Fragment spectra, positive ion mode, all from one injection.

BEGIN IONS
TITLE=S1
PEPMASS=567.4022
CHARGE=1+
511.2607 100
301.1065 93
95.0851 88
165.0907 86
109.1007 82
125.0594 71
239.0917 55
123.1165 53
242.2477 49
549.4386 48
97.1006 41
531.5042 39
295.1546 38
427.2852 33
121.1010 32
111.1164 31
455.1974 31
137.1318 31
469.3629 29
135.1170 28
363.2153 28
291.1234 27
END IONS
Likely formula C36H54O5 ([M+H]+, ion C36H55O5+). tR 16.9 min.
Peaks: m/z 95.0851 C7H11+; m/z 97.1006 C7H13+; m/z 109.1007 C8H13+; m/z 111.1164 C8H15+; m/z 121.1010 C9H13+; m/z 123.1165 C9H15+; m/z 125.0594 C7H9O2+; m/z 135.1170 C10H15+; m/z 137.1318 C10H17+; m/z 165.0907 C10H13O2+; m/z 239.0917 C12H15O5+; m/z 295.1546 C16H23O5+; m/z 301.1065 C17H17O5+; m/z 363.2153 C21H31O5+

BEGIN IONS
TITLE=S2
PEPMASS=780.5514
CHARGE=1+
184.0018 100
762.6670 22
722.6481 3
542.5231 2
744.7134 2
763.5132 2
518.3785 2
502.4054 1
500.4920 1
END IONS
A weak lead: PC 36:5, C44H78NO8P, [M+H]+. A better scan would help confirm this. tR 16.6 min.

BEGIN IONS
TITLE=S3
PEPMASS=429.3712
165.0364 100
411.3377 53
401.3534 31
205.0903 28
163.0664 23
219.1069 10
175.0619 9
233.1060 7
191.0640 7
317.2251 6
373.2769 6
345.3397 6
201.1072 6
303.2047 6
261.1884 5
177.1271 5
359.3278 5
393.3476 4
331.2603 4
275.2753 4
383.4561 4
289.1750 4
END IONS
Composition C29H49O2+; not identified further. A better scan would help confirm this. Much of the strong signal is not assigned to this ion. tR 16.4 min.

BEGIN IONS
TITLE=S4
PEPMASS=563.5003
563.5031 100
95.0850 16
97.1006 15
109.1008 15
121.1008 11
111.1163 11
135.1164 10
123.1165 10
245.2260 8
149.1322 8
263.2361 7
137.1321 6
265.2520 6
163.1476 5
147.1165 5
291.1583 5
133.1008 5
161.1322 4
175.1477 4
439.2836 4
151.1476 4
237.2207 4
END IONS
Tentative composition C36H67O4+. tR 16.9 min.
Peaks: m/z 95.0850 C7H11+; m/z 97.1006 C7H13+; m/z 109.1008 C8H13+; m/z 111.1163 C8H15+; m/z 121.1008 C9H13+; m/z 123.1165 C9H15+; m/z 133.1008 C10H13+; m/z 135.1164 C10H15+; m/z 137.1321 C10H17+; m/z 147.1165 C11H15+; m/z 149.1322 C11H17+; m/z 151.1476 C11H19+; m/z 161.1322 C12H17+; m/z 163.1476 C12H19+; m/z 175.1477 C13H19+; m/z 237.2207 C16H29O+; m/z 245.2260 C18H29+; m/z 263.2361 C18H31O+; m/z 265.2520 C18H33O+; m/z 563.5031 C36H67O4+ (precursor)

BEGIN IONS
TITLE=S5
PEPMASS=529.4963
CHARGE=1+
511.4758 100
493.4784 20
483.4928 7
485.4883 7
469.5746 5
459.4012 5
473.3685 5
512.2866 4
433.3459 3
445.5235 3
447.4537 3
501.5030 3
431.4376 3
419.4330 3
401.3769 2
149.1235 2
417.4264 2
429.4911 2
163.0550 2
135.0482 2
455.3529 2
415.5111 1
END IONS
Tentative composition C36H65O2+. A better scan would help confirm this. Much of the strong signal is not assigned to this ion. tR 16.9 min.

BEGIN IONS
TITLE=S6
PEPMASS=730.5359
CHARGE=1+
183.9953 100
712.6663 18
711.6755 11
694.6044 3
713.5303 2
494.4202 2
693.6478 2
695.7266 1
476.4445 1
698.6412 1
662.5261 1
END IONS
Tentative composition C40H77NO8P+. A better scan would help confirm this. tR 16.9 min.

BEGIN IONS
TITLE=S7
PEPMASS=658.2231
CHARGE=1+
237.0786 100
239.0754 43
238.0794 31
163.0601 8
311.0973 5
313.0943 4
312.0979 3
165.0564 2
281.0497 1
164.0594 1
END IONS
Candidate ion formulas, none certain: C34H37NNaO11+ 0.33. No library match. tR 17.0 min.

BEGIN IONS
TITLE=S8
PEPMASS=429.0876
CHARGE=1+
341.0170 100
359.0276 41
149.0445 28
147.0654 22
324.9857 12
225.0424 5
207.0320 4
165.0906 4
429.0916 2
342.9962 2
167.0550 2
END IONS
Likely siloxane background ion. tR 16.8 min.

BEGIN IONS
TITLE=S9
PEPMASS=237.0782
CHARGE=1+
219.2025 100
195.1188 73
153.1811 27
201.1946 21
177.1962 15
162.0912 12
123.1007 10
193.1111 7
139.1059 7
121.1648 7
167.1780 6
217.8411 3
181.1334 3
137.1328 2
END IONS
Tentative composition C12H14ClN2O+. A better scan would help confirm this. Much of the strong signal is not assigned to this ion. tR 17.1 min.

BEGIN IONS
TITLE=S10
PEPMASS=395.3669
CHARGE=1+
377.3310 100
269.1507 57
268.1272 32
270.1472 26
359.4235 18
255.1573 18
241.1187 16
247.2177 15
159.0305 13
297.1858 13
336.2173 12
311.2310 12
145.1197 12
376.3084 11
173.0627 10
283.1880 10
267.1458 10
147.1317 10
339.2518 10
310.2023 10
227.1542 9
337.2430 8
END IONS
Tentative composition C29H47+. A better scan would help confirm this. Much of the strong signal is not assigned to this ion. tR 16.7 min.

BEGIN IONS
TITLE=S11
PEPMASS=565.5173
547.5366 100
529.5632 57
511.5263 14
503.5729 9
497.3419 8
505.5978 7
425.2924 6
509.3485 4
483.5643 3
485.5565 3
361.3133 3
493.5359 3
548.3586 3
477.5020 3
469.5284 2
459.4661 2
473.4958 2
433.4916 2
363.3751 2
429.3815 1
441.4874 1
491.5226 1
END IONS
Tentative composition C36H69O4+. Much of the strong signal is not assigned to this ion. tR 17.1 min.

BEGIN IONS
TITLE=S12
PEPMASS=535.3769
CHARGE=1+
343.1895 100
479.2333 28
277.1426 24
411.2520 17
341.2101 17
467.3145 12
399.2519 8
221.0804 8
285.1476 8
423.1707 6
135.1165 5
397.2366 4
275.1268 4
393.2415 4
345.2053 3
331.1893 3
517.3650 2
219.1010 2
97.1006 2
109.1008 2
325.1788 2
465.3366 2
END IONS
Tentative composition C35H51O4+. Likely class: Prenol lipids. tR 17.0 min.
Peaks: m/z 135.1165 C10H15+; m/z 221.0804 C12H13O4+; m/z 277.1426 C16H21O4+; m/z 285.1476 C18H21O3+; m/z 341.2101 C22H29O3+; m/z 343.1895 C21H27O4+; m/z 397.2366 C25H33O4+; m/z 399.2519 C25H35O4+; m/z 411.2520 C26H35O4+; m/z 467.3145 C30H43O4+ (C5H8 lost)

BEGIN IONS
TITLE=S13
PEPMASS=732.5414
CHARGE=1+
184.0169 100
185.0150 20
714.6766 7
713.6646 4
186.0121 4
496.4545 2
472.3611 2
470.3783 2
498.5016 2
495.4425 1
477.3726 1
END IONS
Tentative composition C40H77NO8P+. The selected precursor is its M+2 isotope peak. tR 17.1 min.

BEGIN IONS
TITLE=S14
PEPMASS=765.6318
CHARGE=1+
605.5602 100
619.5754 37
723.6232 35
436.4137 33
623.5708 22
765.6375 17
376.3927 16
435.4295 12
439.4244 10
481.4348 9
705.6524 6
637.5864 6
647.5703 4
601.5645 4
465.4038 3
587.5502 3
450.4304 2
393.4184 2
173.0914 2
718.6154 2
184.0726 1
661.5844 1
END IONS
Mass differences fit C2H2O to 723.6232, C6H10O4 to 619.5754. No formula scored well. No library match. tR 16.6 min.

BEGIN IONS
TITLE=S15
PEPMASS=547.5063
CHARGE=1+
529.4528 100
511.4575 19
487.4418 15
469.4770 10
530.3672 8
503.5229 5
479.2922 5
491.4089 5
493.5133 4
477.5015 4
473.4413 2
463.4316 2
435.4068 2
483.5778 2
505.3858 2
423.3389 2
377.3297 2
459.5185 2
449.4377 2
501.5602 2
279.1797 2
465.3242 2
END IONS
Tentative composition C36H67O3+. This ion alone may not settle the call. Much of the strong signal is not assigned to this ion. tR 16.9 min.

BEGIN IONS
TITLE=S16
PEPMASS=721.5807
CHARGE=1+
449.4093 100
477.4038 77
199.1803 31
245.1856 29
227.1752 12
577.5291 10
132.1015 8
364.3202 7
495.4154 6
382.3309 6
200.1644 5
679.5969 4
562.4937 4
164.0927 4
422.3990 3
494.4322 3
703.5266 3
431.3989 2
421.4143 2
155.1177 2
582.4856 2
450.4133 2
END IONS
Fragments with one fitting formula: 132.1015 C6H14NO2+. Candidate ion formulas, none certain: C39H82N2O7P+ 0.19. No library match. tR 16.5 min.

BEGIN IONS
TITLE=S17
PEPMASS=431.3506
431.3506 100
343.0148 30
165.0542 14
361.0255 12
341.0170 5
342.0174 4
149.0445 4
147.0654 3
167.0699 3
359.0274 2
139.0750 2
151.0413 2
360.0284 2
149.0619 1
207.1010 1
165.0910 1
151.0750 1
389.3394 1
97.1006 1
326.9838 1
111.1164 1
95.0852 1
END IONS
Tentative composition C28H47O3+. The call may need more than this one scan. tR 16.9 min.

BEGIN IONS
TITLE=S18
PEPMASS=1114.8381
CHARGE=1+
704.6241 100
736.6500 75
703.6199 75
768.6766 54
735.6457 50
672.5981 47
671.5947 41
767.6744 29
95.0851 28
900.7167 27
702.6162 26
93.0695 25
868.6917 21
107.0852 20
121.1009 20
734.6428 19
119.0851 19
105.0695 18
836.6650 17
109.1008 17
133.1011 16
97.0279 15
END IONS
Fragments with one fitting formula: 133.1011 C10H13+, 121.1009 C9H13+, 119.0851 C9H11+, 109.1008 C8H13+, 107.0852 C8H11+, 105.0695 C8H9+, 95.0851 C7H11+, 93.0695 C7H9+. No formula scored well. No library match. tR 16.8 min.

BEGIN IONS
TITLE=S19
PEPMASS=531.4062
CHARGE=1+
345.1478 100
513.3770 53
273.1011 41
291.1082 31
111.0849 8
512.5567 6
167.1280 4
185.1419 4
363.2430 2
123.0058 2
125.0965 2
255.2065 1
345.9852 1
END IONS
Tentative composition C30H59O5S+. A better scan would help confirm this. Much of the strong signal is not assigned to this ion. tR 17.2 min.

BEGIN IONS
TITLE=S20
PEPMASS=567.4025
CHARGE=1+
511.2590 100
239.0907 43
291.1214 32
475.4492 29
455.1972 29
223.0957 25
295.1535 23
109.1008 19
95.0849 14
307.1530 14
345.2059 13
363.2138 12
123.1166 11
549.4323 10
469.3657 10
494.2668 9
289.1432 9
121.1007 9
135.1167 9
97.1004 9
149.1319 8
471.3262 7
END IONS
Likely formula C36H54O5 ([M+H]+, ion C36H55O5+). tR 17.2 min.
Peaks: m/z 95.0849 C7H11+; m/z 97.1004 C7H13+; m/z 109.1008 C8H13+; m/z 121.1007 C9H13+; m/z 123.1166 C9H15+; m/z 135.1167 C10H15+; m/z 149.1319 C11H17+; m/z 223.0957 C12H15O4+; m/z 239.0907 C12H15O5+; m/z 289.1432 C17H21O4+; m/z 291.1214 C16H19O5+; m/z 295.1535 C16H23O5+; m/z 307.1530 C17H23O5+; m/z 345.2059 C21H29O4+; m/z 363.2138 C21H31O5+; m/z 469.3657 C31H49O3+ (C5H6O2 lost); m/z 471.3262 C33H43O2+ (C3H12O3 lost)

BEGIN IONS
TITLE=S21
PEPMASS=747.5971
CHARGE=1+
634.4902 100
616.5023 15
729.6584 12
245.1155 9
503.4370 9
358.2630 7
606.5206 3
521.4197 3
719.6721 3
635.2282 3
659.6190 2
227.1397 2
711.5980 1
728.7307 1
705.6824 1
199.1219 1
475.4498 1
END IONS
Candidate ion formulas, none certain: C41H84N2O7P+ 0.34. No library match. tR 16.7 min.

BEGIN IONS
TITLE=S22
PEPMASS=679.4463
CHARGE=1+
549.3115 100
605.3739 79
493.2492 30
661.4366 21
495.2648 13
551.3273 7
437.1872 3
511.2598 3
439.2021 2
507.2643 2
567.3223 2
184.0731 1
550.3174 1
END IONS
Mass differences fit H2O to 661.4366. Candidate ion formulas, none certain: C42H64O5P+ 0.43; C32H63N4O11+ 0.10. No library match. tR 16.4 min.

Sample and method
Source given for the study: soil microbial community
Acquired on: LTQ Orbitrap Velos Pro
Method: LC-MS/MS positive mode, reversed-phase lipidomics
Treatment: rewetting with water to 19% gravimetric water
Material: arid grassland soil
Time: 30 min after wet-up
Data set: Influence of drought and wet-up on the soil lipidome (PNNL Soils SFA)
Keywords: soil lipidomics, drought, wet-up
Accession: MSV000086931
